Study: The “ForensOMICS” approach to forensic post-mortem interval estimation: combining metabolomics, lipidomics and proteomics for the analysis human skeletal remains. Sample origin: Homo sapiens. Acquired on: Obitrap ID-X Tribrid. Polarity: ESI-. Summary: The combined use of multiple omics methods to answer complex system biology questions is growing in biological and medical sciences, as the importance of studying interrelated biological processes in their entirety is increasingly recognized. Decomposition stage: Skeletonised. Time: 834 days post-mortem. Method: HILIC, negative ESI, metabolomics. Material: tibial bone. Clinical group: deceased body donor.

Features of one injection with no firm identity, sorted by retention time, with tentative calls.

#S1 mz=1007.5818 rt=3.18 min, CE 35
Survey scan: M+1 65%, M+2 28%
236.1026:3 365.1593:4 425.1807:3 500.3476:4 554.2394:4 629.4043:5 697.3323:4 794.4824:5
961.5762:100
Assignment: Tentative composition C57H79N6O10-.
Peaks: 961.5762: C56H77N6O8-

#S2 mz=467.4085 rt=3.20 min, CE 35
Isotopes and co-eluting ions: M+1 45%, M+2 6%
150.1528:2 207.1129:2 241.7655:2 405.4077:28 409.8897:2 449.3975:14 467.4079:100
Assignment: Tentative composition C29H55O4-.
Candidates for C29H56O4 [M-H]-, with the chance of each: 2,2,3,3-tetramethylpentacosanedioic acid, CC(C)(CCCCCCCCCCCCCCCCCCCCCC(=O)O)C(C)(C)C(=O)O 0.08; nonacosanedioic acid, O=C(O)CCCCCCCCCCCCCCCCCCCCCCCCCCCC(=O)O 0.04; something else 0.88
Peaks: 405.4077: C28H53O-; 449.3975: C29H53O3-; 467.4079: precursor

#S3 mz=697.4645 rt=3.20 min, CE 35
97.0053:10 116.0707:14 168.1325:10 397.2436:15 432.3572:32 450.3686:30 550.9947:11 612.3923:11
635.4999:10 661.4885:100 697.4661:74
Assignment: Mass differences fit HCl to 661.4885. No formula scored well. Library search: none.

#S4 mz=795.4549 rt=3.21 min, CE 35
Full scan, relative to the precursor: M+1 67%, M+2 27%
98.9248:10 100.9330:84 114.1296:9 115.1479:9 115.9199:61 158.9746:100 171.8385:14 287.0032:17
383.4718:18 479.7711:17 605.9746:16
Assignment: No formula scored well. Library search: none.

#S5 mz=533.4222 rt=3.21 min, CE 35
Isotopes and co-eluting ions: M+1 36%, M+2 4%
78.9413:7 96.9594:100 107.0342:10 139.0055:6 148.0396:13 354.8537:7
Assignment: Candidate ion formulas, none certain: C30H61O5S- (score 0.19, explains 64%). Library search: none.

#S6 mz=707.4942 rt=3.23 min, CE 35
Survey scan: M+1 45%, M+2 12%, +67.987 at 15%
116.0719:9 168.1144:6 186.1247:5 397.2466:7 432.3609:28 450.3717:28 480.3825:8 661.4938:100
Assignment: Candidate ion formulas, none certain: C38H67N4O8- (score 0.11, explains 93%). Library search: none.

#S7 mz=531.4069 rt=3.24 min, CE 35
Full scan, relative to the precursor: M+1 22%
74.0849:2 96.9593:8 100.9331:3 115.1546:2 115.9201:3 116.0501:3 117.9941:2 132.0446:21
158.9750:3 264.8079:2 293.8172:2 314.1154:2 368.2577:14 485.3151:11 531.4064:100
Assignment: Ion C30H59O5S-, likely [M-H]- of C30H60O5S; structure open.

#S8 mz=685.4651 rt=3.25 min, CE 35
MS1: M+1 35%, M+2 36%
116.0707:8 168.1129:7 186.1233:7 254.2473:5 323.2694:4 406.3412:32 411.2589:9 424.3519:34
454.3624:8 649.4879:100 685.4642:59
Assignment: Mass differences fit HCl to 649.4879. No formula scored well. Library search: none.
